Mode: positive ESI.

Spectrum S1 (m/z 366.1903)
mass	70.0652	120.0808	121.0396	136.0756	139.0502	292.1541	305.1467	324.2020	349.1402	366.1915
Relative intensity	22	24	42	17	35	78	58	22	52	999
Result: Fragments with one fitting formula: 139.0502 C6H7N2O2+, 136.0756 C8H10NO+, 120.0808 C8H10N+, 70.0652 C4H8N+. Commonly read as 136.0756 (tyrosine immonium), 120.0808 (phenylalanine immonium), 70.0652 (proline immonium), though other structures fit. RT = 1.1 min

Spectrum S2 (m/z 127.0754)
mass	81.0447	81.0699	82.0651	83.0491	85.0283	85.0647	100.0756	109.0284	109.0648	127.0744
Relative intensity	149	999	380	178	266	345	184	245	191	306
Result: Losses from the precursor: H2O to 109.0648, C2H2O to 85.0647, C3H6 to 85.0283, CH2O2 to 81.0699. Fragments with one fitting formula: 109.0648 C7H9O+, 85.0647 C5H9O+, 85.0283 C4H5O2+, 83.0491 C5H7O+, 82.0651 C5H8N+, 81.0699 C6H9+, 81.0447 C4H5N2+. RT = 1.2 min

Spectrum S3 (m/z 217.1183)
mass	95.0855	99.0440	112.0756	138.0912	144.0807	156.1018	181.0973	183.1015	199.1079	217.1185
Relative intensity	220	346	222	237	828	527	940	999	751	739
assignment	C7H11+	C5H7O2+	C6H10NO+	C8H12NO+	-	C8H14NO2+	C9H13N2O2+	-	C9H15N2O3+	C9H17N2O4+ precursor
Result: C9H17N2O4+; most likely C9H16N2O4 as [M+H]+. No structure assigned. RT = 1.2 min

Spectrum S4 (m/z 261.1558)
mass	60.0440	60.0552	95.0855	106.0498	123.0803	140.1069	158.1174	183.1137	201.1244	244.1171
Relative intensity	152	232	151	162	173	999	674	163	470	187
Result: Fragments with one fitting formula: 158.1174 C8H16NO2+, 140.1069 C8H14NO+, 123.0803 C8H11O+, 106.0498 C3H8NO3+, 95.0855 C7H11+, 60.0440 C2H6NO+. RT = 1.2 min

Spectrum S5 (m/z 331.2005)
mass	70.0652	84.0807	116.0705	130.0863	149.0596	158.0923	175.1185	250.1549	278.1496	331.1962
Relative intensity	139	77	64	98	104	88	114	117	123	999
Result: Fragments with one fitting formula: 130.0863 C6H12NO2+, 116.0705 C5H10NO2+, 84.0807 C5H10N+, 70.0652 C4H8N+. Commonly read as 84.0807 (lysine or pipecolate immonium), 70.0652 (proline immonium), though other structures fit. RT = 1.2 min

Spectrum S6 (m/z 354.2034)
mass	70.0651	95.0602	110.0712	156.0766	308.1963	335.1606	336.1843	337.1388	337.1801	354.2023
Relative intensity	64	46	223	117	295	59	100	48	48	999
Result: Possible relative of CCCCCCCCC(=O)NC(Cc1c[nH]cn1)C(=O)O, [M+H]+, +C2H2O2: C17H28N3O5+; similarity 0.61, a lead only. Fragments with one fitting formula: 156.0766 C6H10N3O2+, 110.0712 C5H8N3+, 95.0602 C5H7N2+, 70.0651 C4H8N+. Commonly read as 110.0712 (histidine immonium), 70.0651 (proline immonium), though other structures fit. RT = 1.2 min

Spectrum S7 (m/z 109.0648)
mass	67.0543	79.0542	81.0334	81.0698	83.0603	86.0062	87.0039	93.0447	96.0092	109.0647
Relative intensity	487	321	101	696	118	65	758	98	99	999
assignment	C5H7+	C6H7+	C5H5O+	C6H9+	-	-	-	-	-	C7H9O+ precursor
Result: Ion formula C7H9O+; adduct and structure open. RT = 1.3 min

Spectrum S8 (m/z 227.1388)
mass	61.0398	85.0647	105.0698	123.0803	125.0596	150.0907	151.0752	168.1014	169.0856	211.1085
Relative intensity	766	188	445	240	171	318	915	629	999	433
assignment	-	C5H9O+	C8H9+	C8H11O+	C7H9O2+	C9H12NO+	C9H11O2+	C9H14NO2+	C9H13O3+	C10H15N2O3+
Result: Tentative composition C11H19N2O3+. RT = 1.3 min

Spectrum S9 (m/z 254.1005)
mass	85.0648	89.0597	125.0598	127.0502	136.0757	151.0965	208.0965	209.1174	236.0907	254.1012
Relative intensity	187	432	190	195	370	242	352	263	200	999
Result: Losses from the precursor: H2O to 236.0907. Fragments with one fitting formula: 151.0965 C6H15O4+, 136.0757 C8H10NO+, 125.0598 C7H9O2+, 89.0597 C4H9O2+, 85.0648 C5H9O+. Commonly read as 136.0757 (tyrosine immonium), 89.0597 (polyethylene glycol unit), though other structures fit. RT = 1.3 min

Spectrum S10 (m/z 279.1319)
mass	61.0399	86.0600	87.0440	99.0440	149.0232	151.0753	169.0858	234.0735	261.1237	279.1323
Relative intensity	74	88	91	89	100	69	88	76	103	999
assignment	-	C4H8NO+	C4H7O2+	C5H7O2+	C8H5O3+	C9H11O2+	C9H13O3+	C10H13NNaO4+	-	C12H20N2NaO4+ precursor
Result: Tentative composition C12H20N2NaO4+. This ion alone may not settle the call. RT = 1.3 min

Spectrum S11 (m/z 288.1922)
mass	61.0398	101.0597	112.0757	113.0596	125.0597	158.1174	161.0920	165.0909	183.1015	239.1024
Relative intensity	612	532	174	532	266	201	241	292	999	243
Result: Fragments with one fitting formula: 161.0920 C6H13N2O3+, 158.1174 C8H16NO2+, 125.0597 C7H9O2+, 113.0596 C6H9O2+, 112.0757 C6H10NO+, 101.0597 C5H9O2+. RT = 1.4 min

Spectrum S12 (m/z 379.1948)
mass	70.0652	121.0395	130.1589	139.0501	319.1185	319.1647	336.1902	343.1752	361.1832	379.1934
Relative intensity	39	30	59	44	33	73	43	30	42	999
assignment	C4H8N+	C6H5N2O+	C8H20N+	C6H7N2O2+	-	-	C15H27N3NaO4+	-	C16H26N4NaO4+	C16H28N4NaO5+ precursor
Result: Tentative composition C16H28N4NaO5+. RT = 1.4 min

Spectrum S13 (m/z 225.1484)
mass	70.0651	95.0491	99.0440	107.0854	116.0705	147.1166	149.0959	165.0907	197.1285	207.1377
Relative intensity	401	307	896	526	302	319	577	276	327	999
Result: Losses from the precursor: H2O to 207.1377. Fragments with one fitting formula: 149.0959 C10H13O+, 147.1166 C11H15+, 107.0854 C8H11+, 99.0440 C5H7O2+, 95.0491 C6H7O+. RT = 1.5 min

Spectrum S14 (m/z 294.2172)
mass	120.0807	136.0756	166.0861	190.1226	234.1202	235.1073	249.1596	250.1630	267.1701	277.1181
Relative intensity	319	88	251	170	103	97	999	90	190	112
assignment	C8H10N+	C8H10NO+	C9H12NO2+	C12H16NO+	-	-	C14H21N2O2+	-	-	-
Result: Tentative composition C16H28N3O2+. A better scan would help confirm this. RT = 1.5 min

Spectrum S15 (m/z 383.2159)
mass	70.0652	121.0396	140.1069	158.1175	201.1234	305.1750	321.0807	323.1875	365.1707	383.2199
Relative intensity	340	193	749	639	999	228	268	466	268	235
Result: Fragments with one fitting formula: 158.1175 C8H16NO2+, 140.1069 C8H14NO+, 70.0652 C4H8N+. Commonly read as 70.0652 (proline immonium), though other structures fit. RT = 1.5 min

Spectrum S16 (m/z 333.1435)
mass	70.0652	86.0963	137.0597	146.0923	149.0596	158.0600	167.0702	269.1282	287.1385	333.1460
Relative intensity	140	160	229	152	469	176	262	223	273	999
assignment	C4H8N+	C5H12N+	C8H9O2+	-	C9H9O2+	C10H8NO+	C9H11O3+	C16H17N2O2+	C16H19N2O3+	C17H21N2O5+ precursor
Result: Tentative composition C17H21N2O5+. RT = 1.5 min

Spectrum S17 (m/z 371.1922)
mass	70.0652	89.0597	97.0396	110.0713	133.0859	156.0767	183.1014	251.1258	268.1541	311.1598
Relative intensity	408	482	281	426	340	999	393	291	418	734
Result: Formula candidates: C16H27N4O6+ (87% of fragment height). Fragments with one fitting formula: 156.0767 C6H10N3O2+, 133.0859 C6H13O3+, 110.0713 C5H8N3+, 97.0396 C4H5N2O+, 89.0597 C4H9O2+, 70.0652 C4H8N+. Commonly read as 133.0859 (polyethylene glycol unit), 110.0713 (histidine immonium), 89.0597 (polyethylene glycol unit), though other structures fit. RT = 1.5 min

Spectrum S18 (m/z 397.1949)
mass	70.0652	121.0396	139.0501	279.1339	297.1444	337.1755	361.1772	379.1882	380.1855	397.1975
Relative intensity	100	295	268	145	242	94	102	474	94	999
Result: Fragments with one fitting formula: 139.0501 C6H7N2O2+, 70.0652 C4H8N+. Commonly read as 70.0652 (proline immonium), though other structures fit. RT = 1.5 min

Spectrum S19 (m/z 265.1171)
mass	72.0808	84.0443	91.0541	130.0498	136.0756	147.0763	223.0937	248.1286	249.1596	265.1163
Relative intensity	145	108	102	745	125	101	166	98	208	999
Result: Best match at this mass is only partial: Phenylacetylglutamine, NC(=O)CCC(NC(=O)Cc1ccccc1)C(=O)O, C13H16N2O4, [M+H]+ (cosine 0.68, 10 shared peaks). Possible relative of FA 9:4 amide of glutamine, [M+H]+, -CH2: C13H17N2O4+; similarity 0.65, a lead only. Formula candidates: C13H17N2O4+ (77% of fragment height). The first would be C13H16N2O4 as [M+H]+. Assuming C13H17N2O4+: main product ions: 147.0763 C5H11N2O3+, 136.0756 C8H10NO+, 130.0498 C5H8NO3+, 91.0541 C7H7+, 84.0443 C4H6NO+, 72.0808 C4H10N+. Losses from the precursor: C5H7NO3 to 136.0756. RT = 1.5 min

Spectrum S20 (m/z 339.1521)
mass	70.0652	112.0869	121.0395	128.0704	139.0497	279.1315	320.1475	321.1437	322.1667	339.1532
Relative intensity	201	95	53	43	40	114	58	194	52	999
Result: Losses from the precursor: C2H4O2 to 279.1315. Fragments with one fitting formula: 139.0497 C6H7N2O2+, 128.0704 C6H10NO2+, 112.0869 C5H10N3+, 70.0652 C4H8N+. Commonly read as 70.0652 (proline immonium), though other structures fit. RT = 1.6 min

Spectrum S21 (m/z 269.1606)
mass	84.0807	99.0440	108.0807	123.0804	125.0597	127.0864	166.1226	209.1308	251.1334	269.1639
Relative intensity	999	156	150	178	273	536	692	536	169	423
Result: Formula candidates: C12H21N4O3+ (73% of fragment height). The first would be C12H20N4O3 as [M+H]+. Assuming C12H21N4O3+: fragment formulas: 166.1226 C10H16NO+, 127.0864 C6H11N2O+, 125.0597 C7H9O2+, 123.0804 C8H11O+, 108.0807 C7H10N+, 99.0440 C5H7O2+, 84.0807 C5H10N+. RT = 1.6 min

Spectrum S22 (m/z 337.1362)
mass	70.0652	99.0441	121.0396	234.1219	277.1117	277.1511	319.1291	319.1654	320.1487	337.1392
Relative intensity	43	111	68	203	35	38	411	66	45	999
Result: Fragments with one fitting formula: 99.0441 C5H7O2+, 70.0652 C4H8N+. RT = 1.6 min

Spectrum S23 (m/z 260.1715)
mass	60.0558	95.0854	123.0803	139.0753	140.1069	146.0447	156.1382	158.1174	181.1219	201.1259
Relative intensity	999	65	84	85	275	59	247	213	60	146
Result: Fragments with one fitting formula: 156.1382 C9H18NO+, 140.1069 C8H14NO+, 123.0803 C8H11O+, 95.0854 C7H11+. RT = 1.6 min

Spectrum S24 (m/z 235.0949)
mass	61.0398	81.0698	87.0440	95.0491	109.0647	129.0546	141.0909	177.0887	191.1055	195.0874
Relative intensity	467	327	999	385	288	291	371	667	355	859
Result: Losses from the precursor: CO2 to 191.1055. Fragments with one fitting formula: 141.0909 C8H13O2+, 129.0546 C6H9O3+, 109.0647 C7H9O+, 95.0491 C6H7O+, 87.0440 C4H7O2+, 81.0698 C6H9+. RT = 1.6 min

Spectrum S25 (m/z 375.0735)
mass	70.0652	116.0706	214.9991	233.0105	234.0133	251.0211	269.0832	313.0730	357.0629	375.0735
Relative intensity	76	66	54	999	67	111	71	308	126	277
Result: Losses from the precursor: H2O to 357.0629. Fragments with one fitting formula: 116.0706 C5H10NO2+, 70.0652 C4H8N+. RT = 1.7 min

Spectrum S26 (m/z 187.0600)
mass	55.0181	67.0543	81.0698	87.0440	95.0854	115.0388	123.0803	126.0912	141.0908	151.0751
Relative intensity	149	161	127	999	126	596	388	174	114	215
assignment	C3H3O+	C5H7+	C6H9+	C4H7O2+	-	C5H7O3+	-	-	-	-
Result: Tentative composition C8H11O5+. RT = 1.7 min.
Candidates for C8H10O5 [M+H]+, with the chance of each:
- 5-oxo-5-prop-2-enoyloxypentanoic acid, C=CC(=O)OC(=O)CCCC(=O)O, p=0.08
- 1-O-methyl 4-O-prop-2-enoyl butanedioate, C=CC(=O)OC(=O)CCC(=O)OC, p=0.04
- none of these, p=0.88

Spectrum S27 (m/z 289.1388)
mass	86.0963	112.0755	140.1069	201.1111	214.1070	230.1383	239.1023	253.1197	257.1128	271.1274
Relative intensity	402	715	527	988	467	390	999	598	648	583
assignment	C5H12N+	C6H10NO+	C8H14NO+	C10H17O4+	C10H16NO4+	C11H20NO4+	C11H15N2O4+	-	C11H17N2O5+	-
Result: C12H21N2O6+; most likely C12H20N2O6 as [M+H]+. No structure assigned. RT = 1.7 min

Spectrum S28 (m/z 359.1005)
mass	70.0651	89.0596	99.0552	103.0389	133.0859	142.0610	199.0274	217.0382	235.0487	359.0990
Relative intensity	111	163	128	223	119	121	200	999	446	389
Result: Fragments with one fitting formula: 142.0610 C5H8N3O2+, 133.0859 C6H13O3+, 103.0389 C4H7O3+, 99.0552 C4H7N2O+, 89.0596 C4H9O2+, 70.0651 C4H8N+. Commonly read as 89.0596 (polyethylene glycol unit), though other structures fit. RT = 1.7 min

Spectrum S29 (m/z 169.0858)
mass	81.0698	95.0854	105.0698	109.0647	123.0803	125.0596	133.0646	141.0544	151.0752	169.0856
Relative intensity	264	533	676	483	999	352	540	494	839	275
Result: Losses from the precursor: H2O to 151.0752, 2 H2O to 133.0646, CH2O2 to 123.0803, CH2O2 + H2O to 105.0698. Fragments with one fitting formula: 141.0544 C7H9O3+, 125.0596 C7H9O2+, 123.0803 C8H11O+, 109.0647 C7H9O+, 105.0698 C8H9+, 95.0854 C7H11+, 81.0698 C6H9+. RT = 1.7 min

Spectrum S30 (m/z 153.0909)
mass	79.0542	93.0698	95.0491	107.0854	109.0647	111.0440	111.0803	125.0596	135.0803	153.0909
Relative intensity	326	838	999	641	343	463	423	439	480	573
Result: Losses from the precursor: H2O to 135.0803, C3H6 to 111.0440, CH2O2 to 107.0854, C2H4O2 to 93.0698. Fragments with one fitting formula: 135.0803 C9H11O+, 125.0596 C7H9O2+, 111.0803 C7H11O+, 111.0440 C6H7O2+, 109.0647 C7H9O+, 107.0854 C8H11+, 95.0491 C6H7O+, 93.0698 C7H9+, 79.0542 C6H7+. RT = 1.7 min

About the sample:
Source given for the study: built environment
Instrument: Q Exactive
Surface location: door_handle_lab
Extract: 50% ethanol
Setting: research building
Material: metal surface swab
Method: C18 positive ESI Q Exactive Plus
Title: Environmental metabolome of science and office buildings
